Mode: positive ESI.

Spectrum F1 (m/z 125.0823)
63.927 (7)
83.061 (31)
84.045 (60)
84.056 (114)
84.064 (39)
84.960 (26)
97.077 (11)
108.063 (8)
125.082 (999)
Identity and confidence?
Low-mass fragments fit 97.077 C5H9N2+, 84.045 C4H6NO+, 83.061 C4H7N2+. Possible markers: 84.045 (glutamate or glutamine fragment). Eluted at 425 s.

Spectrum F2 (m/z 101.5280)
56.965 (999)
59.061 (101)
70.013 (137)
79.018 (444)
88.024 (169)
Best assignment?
No confident match or formula. Eluted at 425 s.

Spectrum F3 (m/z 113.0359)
69.034 (293)
70.029 (438) "C3H4NO+"
86.060 (56)
90.001 (20)
95.024 (23) "C4H3N2O+"
96.008 (273) "C4H2NO2+"
99.007 (18)
113.035 (999) "precursor"
Identity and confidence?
Tentatively Uracil, O=c1cc[nH]c(=O)[nH]1 (C4H4N2O2, [M+H]+). (p = 0.52). Eluted at 426 s.
Chance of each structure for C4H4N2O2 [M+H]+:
  Uracil, O=c1cc[nH]c(=O)[nH]1 (52%)
  none of these (48%)

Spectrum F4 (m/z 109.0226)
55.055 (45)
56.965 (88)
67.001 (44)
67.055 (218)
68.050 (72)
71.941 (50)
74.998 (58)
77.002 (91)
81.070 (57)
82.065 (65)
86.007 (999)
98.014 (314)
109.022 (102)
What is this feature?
Unassigned. Eluted at 426 s.

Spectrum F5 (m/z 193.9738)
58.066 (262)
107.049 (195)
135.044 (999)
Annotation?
No annotation. Eluted at 427 s.

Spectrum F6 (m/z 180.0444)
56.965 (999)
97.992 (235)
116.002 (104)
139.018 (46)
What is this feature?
Likely calcium adduct ion: CaC6H10N3O+. (p = 0.90). Eluted at 428 s.

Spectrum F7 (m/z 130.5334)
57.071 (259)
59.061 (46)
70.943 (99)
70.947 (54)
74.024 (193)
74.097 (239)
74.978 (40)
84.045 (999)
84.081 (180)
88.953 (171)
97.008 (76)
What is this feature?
No confident match or formula. Eluted at 429 s.

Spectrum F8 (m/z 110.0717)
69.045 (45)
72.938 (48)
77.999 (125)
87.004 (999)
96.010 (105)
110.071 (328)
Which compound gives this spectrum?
Ion C5H8N3+, likely [M+H]+ of C5H7N3; structure open. Some main peaks are unassigned, so the spectrum may be mixed. Eluted at 430 s.

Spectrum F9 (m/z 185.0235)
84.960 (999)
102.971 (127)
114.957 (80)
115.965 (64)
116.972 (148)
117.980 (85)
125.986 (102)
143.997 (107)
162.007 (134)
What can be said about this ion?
Reads as inorganic or metal-containing ion. (p = 0.80). Eluted at 431 s.

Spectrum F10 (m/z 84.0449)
56.050 (190) "C3H6N+"
58.041 (10)
84.045 (999) "precursor"
Identity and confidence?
Composition C4H6NO+; not identified further. This scan alone may not settle the call. (p = 0.97). Eluted at 431 s.

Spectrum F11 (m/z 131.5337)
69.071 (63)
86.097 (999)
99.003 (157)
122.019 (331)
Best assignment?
No confident match or formula. Eluted at 432 s.

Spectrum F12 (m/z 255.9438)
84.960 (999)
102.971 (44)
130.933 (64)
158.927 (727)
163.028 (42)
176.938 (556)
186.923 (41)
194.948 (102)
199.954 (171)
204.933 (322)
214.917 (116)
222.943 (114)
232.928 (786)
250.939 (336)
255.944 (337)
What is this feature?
Reads as inorganic or metal-containing ion. (p = 0.80). Eluted at 434 s.

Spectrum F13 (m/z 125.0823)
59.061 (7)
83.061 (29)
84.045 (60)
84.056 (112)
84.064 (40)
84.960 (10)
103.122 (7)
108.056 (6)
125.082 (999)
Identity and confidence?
Low-mass fragments fit 84.045 C4H6NO+, 83.061 C4H7N2+, 59.061 C2H7N2+. Possible markers: 84.045 (glutamate or glutamine fragment). Eluted at 436 s.

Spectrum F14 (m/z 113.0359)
68.050 (22)
69.034 (298)
70.029 (440) "C3H4NO+"
86.060 (79)
90.001 (50)
95.061 (20)
96.008 (243) "C4H2NO2+"
113.035 (999) "precursor"
What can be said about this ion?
Tentatively Uracil, O=c1cc[nH]c(=O)[nH]1 (C4H4N2O2, [M+H]+). (p = 0.52). Eluted at 436 s.
Chance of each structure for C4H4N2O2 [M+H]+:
  Uracil, O=c1cc[nH]c(=O)[nH]1 (52%)
  none of these (48%)

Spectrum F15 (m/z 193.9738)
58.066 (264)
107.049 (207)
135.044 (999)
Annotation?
No annotation. Eluted at 437 s.

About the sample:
Acquired on: Q Exactive Plus
Study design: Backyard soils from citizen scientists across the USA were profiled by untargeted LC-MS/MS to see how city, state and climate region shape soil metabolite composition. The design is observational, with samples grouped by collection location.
Material: backyard soil
Method: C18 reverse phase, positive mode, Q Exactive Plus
Setting: city: McLoud
Extract: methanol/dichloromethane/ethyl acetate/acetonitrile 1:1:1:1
State: OK
Data set: Universtiy of Oklahoma USA soils 2019
MassIVE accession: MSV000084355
